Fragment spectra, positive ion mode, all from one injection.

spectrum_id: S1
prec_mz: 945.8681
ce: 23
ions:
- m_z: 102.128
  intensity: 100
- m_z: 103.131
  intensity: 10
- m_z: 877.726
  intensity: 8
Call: Ion formula probably C60H114NO6+. The selected precursor is its M+1 isotope peak. (p = 0.72). It comes off at 11.8 min.

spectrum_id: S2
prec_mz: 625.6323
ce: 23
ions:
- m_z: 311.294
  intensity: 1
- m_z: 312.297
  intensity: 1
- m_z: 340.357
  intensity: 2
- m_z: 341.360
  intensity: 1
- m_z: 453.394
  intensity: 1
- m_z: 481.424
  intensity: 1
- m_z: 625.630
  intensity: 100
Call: Ion formula C40H82NO3+; adduct and structure open. The selected precursor is its M+1 isotope peak. It comes off at 8.9 min.

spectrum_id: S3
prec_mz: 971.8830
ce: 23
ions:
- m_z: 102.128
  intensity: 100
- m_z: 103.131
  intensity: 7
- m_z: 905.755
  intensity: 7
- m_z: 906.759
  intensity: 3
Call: Ion formula C62H116NO6+; adduct and structure open. The selected precursor is its M+1 isotope peak. (p = 0.91). It comes off at 12.2 min.

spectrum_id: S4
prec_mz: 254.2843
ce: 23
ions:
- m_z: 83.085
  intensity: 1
  ann: "C6H11+"
- m_z: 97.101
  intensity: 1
  ann: "C7H13+"
- m_z: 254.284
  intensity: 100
  ann: "precursor"
Call: Ion formula C17H36N+; adduct and structure open. (p = 0.99). It comes off at 7.8 min.

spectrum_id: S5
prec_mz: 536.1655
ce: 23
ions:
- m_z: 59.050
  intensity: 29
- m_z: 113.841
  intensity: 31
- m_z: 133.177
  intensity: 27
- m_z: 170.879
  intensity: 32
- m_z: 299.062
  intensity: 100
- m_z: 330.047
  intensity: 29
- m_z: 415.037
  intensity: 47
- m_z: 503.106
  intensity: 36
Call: Reads as siloxane background ion. A better scan would help confirm this. (p = 0.93). It comes off at 11.3 min.

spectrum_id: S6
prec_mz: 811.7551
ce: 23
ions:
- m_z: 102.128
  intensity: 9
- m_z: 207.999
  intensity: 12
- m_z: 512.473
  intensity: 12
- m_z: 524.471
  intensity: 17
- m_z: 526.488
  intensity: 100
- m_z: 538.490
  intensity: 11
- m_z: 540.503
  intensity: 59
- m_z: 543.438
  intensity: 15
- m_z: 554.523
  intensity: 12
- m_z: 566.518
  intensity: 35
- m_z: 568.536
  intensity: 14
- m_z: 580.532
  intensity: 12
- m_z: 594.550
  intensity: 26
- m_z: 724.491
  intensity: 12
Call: Ion formula probably C50H100NO6+. The selected precursor is its M+1 isotope peak. It comes off at 11.3 min.

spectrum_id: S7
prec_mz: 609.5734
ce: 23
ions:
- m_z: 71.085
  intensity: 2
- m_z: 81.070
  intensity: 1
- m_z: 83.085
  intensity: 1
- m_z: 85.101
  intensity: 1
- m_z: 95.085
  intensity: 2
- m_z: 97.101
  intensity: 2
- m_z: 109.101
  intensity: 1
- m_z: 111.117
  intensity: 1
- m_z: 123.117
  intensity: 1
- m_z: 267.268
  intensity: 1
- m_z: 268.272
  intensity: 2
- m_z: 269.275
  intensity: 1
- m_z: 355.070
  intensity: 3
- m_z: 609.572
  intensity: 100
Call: Ion formula probably C39H75O4+. The selected precursor is its M+2 isotope peak. (p = 0.72). It comes off at 9.4 min.

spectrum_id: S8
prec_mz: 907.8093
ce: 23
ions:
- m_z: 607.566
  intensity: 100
  ann: "C39H75O4+"
- m_z: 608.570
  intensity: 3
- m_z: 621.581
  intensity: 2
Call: Ion formula probably C58H108NaO5+. The spectrum may be mixed. It comes off at 13.4 min.

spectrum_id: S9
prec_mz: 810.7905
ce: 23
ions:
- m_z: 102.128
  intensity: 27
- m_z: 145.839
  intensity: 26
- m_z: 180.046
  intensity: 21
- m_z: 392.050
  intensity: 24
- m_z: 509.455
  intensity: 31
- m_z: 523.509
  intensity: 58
  ann: "C34H67O3+"
- m_z: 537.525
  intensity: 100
  ann: "C35H69O3+"
- m_z: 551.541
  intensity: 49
  ann: "C36H71O3+"
- m_z: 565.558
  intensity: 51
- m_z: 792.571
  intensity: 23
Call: Ion formula probably C51H104NO5+. Class: Glycerolipids. (p = 0.86). It comes off at 12.8 min.

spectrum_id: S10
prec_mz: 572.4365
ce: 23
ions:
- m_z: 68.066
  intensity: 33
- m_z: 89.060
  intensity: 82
  ann: "C4H9O2+"
- m_z: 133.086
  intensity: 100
  ann: "C6H13O3+"
- m_z: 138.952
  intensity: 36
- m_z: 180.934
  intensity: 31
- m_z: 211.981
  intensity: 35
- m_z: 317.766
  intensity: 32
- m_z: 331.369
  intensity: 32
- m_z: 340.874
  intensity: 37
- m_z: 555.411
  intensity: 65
  ann: "C28H59O10+ (loss of NH3)"
- m_z: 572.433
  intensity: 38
  ann: "precursor"
Call: Tentatively CCCCCCCCCCOCCOCCOCCOCCOCCOCCOCCOCCOCCO or a related isomer (C28H58O10, [M+NH4]+). Class: Organooxygen compounds. A better scan would help confirm this. (p = 0.50). It comes off at 10.3 min.
Candidates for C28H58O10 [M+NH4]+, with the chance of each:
  CCCCCCCCCCOCCOCCOCCOCCOCCOCCOCCOCCOCCO 50%
  CC(C)CCCCCCCOCCOCCOCCOCCOCCOCCOCCOCCOCCO 3%
  not listed 47%

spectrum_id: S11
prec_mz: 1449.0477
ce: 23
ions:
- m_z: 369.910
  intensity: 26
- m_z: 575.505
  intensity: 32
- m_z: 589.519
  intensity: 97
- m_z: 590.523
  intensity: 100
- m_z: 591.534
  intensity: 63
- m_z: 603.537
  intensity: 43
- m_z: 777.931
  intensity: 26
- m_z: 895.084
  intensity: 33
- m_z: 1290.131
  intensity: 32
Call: Ion formula probably C79H150NO17P2+. The selected precursor is its M+2 isotope peak. It comes off at 10.9 min.

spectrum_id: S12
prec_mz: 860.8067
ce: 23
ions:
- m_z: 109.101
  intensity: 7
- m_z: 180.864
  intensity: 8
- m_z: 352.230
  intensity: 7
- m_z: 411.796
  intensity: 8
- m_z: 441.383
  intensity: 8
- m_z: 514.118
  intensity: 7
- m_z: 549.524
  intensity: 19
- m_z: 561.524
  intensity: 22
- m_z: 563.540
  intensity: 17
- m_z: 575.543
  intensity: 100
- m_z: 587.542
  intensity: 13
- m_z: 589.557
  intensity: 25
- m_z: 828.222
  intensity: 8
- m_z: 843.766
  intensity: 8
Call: Ion formula probably C55H106NO5+. It comes off at 12.7 min.

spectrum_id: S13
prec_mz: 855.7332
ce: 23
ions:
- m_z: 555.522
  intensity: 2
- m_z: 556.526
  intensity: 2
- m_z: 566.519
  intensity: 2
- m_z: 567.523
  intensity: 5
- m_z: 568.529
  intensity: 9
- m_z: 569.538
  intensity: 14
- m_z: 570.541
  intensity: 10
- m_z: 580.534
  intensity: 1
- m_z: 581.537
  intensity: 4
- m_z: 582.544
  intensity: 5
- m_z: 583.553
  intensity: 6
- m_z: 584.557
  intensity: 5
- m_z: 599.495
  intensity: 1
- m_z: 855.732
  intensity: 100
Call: Ion formula probably C53H98NaO6+. The selected precursor is its M+2 isotope peak. The spectrum may be mixed. It comes off at 11.9 min.

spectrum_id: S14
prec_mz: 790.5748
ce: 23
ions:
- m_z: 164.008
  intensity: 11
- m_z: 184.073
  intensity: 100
  ann: "C5H15NO4P+"
- m_z: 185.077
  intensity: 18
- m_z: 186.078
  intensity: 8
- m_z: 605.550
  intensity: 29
  ann: "C39H73O4+"
- m_z: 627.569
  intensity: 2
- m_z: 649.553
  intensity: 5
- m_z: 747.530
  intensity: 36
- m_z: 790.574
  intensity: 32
  ann: "precursor"
Call: Likely the lipid PC O-38:7 (C46H80NO7P, [M+H]+). (p = 0.77) The spectrum may be mixed. It comes off at 8.3 min.

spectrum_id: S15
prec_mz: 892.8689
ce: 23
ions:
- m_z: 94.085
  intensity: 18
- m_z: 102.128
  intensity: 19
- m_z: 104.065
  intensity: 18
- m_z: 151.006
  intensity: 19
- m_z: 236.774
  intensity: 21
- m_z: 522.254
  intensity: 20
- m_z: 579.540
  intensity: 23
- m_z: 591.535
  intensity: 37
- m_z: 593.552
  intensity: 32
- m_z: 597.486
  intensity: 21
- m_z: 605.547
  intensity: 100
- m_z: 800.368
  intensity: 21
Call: Ion formula probably C57H114NO5+. Much of the strong signal is not assigned to this ion. It comes off at 13.1 min.

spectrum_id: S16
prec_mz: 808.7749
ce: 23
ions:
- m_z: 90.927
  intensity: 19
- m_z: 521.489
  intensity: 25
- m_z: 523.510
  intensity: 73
  ann: "C34H67O3+"
- m_z: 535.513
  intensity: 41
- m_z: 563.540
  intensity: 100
  ann: "C37H71O3+"
- m_z: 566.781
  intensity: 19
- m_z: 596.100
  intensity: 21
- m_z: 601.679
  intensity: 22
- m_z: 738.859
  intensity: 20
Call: Ion formula probably C51H102NO5+. It comes off at 12.5 min.

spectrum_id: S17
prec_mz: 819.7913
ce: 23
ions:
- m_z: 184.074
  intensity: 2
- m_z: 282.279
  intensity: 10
  ann: "C18H36NO+"
- m_z: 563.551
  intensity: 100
  ann: "C36H71N2O2+"
- m_z: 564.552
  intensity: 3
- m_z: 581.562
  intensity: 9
  ann: "C36H73N2O3+"
- m_z: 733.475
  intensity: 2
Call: Ion formula probably C52H103N2O4+. (p = 0.79). It comes off at 10.5 min.

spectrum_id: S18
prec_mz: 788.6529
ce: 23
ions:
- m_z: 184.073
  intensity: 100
  ann: "C5H15NO4P+"
- m_z: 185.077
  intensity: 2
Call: Likely the lipid PC O-37:1 (C45H90NO7P, [M+H]+). (p = 0.72) The spectrum may be mixed. It comes off at 8.7 min.

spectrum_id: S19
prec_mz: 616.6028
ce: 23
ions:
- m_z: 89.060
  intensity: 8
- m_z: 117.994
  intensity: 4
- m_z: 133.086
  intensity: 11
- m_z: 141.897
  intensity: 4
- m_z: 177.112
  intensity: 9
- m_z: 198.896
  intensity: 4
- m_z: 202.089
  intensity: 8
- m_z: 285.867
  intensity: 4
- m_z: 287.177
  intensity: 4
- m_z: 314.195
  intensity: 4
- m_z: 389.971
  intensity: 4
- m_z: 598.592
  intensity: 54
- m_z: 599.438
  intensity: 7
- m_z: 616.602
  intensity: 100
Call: Neutral losses: H2O to 598.592. No formula scored well. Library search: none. The spectrum may be mixed. It comes off at 10.0 min.

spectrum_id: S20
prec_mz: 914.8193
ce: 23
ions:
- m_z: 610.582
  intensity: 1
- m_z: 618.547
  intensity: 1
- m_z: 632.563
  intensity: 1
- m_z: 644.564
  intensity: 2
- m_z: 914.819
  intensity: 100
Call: Ion formula C58H108NO6+; adduct and structure open. A better scan would help confirm this. It comes off at 12.7 min.

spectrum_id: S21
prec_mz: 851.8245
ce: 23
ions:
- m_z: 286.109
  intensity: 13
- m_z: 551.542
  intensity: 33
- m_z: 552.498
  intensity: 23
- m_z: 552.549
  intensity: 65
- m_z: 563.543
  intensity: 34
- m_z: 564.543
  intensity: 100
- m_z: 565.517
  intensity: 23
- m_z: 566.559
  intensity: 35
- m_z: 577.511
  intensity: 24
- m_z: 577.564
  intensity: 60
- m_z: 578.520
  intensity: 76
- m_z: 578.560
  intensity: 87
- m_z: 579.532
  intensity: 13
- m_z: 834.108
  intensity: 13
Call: Ion formula probably C54H108NO5+. The selected precursor is its M+1 isotope peak. It comes off at 13.0 min.

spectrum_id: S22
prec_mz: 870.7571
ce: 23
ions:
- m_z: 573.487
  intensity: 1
  ann: "C37H65O4+"
- m_z: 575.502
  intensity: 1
  ann: "C37H67O4+"
- m_z: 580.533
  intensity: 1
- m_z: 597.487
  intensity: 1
  ann: "C39H65O4+"
- m_z: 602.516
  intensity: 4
  ann: "C38H68NO4+"
- m_z: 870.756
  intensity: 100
  ann: "precursor"
Call: Ion formula probably C55H100NO6+. Class: Glycerolipids. A better scan would help confirm this. (p = 0.87). It comes off at 11.8 min.

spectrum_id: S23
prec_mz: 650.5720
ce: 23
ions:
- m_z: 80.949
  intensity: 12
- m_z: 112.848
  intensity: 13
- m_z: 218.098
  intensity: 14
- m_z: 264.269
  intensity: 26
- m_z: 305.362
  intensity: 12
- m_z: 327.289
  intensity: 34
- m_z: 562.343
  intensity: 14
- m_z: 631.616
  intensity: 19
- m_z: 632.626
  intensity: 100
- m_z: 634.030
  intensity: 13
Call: Ion formula probably C40H76NO5+. Much of the strong signal is not assigned to this ion. It comes off at 8.8 min.

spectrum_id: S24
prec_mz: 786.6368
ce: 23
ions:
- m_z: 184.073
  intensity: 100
  ann: "C5H15NO4P+"
- m_z: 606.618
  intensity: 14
  ann: "C40H80NO2+"
- m_z: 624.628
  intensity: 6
  ann: "C40H82NO3+"
- m_z: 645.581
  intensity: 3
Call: Ion formula probably C45H89NO7P+. The spectrum may be mixed. It comes off at 8.4 min.

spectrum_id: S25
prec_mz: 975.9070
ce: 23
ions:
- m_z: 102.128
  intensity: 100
  ann: "C6H16N+"
- m_z: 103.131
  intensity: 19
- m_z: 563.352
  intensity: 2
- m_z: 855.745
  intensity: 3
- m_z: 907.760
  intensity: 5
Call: Ion formula probably C61H119N2O6+. Another ion of the same compound would help confirm this. (p = 0.80). It comes off at 12.2 min.

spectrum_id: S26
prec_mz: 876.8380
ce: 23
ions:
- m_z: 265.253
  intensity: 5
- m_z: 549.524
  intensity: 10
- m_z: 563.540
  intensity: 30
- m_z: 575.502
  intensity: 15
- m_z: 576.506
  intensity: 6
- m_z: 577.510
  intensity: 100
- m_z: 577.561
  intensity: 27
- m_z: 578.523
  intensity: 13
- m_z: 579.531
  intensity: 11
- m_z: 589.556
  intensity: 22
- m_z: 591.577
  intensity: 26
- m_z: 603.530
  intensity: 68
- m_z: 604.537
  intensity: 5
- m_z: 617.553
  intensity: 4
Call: Ion formula probably C56H110NO5+. Another ion of the same compound would help confirm this. It comes off at 13.1 min.

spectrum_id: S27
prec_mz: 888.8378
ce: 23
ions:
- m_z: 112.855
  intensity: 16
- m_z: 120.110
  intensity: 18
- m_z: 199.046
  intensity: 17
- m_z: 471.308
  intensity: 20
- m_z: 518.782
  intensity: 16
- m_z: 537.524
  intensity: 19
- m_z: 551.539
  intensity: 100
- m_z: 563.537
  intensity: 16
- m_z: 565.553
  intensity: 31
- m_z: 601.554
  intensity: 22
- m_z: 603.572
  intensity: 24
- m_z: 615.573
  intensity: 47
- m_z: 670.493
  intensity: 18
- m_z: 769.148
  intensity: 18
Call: Ion formula probably C57H110NO5+. It comes off at 13.2 min.

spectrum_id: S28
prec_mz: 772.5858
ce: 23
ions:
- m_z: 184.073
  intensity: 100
  ann: "C5H15NO4P+"
- m_z: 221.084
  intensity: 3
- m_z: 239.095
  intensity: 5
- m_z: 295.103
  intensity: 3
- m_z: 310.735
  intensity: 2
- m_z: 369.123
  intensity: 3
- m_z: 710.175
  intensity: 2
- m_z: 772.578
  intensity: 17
  ann: "precursor"
Call: Ion formula probably C43H83NO8P+. The spectrum may be mixed. It comes off at 9.2 min.

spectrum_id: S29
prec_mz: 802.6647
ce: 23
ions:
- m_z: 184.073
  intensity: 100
  ann: "C5H15NO4P+"
- m_z: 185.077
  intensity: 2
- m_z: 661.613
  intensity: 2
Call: Likely the lipid PC O-38:1 (C46H92NO7P, [M+H]+). (p = 0.89). It comes off at 9.0 min.

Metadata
Organism or sample type: Homo sapiens
Mass spectrometer: Thermo Orbitrap Exploris 240
Preparation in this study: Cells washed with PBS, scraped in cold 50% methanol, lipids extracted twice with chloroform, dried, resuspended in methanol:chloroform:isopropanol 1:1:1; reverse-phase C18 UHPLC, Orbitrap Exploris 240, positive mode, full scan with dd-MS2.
Treatment: HCMV infection (TB40/E-GFP)
Time: 72 hours post infection
Strain: HFF-hTERT fibroblasts
Material: cultured fibroblast cells
Dataset: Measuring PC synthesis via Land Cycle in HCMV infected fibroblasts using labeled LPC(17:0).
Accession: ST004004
